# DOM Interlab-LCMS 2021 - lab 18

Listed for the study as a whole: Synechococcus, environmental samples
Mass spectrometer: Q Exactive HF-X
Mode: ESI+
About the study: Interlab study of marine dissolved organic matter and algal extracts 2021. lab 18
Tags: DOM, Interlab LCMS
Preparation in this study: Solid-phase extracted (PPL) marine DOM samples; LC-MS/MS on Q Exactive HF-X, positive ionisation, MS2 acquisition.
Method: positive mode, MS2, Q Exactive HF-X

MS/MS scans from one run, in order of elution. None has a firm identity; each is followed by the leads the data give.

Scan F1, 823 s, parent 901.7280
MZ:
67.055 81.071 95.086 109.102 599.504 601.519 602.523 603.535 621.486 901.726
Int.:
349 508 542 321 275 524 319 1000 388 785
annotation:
[C5H7+] [C6H9+] [C7H11+] [C8H13+] - - - - [C39H66NaO4+] [C57H98NaO6+ (precursor)]
Interpretation: Tentative composition C57H98NaO6+. Estimated probability 0.53.

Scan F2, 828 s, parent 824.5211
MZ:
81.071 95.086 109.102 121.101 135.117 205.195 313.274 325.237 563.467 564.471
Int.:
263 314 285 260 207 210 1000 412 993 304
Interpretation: Small ions: 135.117 C10H15+, 121.101 C9H13+, 109.102 C8H13+, 95.086 C7H11+, 81.071 C6H9+. Formula: undetermined. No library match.

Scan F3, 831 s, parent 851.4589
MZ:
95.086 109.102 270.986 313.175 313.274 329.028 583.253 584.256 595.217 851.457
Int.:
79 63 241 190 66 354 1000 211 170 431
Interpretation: Small ions: 109.102 C8H13+, 95.086 C7H11+. Formula: undetermined. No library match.
